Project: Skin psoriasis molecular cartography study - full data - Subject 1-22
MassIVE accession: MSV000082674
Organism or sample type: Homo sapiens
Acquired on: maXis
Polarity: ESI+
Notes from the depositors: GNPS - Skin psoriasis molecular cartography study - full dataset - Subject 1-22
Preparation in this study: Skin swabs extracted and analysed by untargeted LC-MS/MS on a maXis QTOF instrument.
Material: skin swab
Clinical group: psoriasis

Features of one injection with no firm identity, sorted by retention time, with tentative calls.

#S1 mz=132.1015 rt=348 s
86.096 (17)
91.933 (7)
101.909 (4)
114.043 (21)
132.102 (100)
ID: C6H14NO2+; most likely C6H13NO2 as [M+H]+. No structure assigned.

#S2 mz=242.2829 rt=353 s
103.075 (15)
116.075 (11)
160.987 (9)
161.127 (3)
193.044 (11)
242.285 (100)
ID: Best ion formula, uncertain: C16H36N+.

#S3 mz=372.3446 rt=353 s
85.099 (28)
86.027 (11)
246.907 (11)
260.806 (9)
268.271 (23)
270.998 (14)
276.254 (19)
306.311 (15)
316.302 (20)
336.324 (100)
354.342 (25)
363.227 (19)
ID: Best ion formula, uncertain: C22H46NO3+. This scan alone may not settle the call.

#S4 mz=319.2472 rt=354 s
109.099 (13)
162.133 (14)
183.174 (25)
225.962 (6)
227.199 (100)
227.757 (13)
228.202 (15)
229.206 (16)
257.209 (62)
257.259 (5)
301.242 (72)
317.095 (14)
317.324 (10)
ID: Best ion formula, uncertain: C17H35O5+. This scan alone may not settle the call.

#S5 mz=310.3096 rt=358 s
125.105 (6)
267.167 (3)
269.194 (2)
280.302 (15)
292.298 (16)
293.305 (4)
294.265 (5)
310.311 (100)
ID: Best ion formula, uncertain: C20H40NO+. This scan alone may not settle the call.

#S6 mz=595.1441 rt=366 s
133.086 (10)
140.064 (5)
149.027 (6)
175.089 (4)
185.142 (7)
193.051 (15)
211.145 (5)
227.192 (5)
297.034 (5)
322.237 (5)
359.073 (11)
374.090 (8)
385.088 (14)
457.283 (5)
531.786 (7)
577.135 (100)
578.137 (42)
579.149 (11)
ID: Best ion formula, uncertain: C30H27O13+.
Assigned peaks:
- m/z 133.086 C6H13O3+
- m/z 193.051 C10H9O4+
- m/z 359.073 C18H15O8+
- m/z 577.135 C30H25O12+

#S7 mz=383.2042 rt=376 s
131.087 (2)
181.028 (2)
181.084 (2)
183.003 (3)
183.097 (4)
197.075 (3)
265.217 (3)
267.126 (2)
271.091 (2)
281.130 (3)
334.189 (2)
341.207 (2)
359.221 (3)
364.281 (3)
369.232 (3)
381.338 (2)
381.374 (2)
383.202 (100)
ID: Best ion formula, uncertain: C18H32NaO7+. This scan alone may not settle the call.

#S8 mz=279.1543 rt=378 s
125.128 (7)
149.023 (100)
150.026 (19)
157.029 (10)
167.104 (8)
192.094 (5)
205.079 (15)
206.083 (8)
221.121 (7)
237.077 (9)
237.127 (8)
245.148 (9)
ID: Best ion formula, uncertain: C14H24NaO4+. This scan alone may not settle the call.
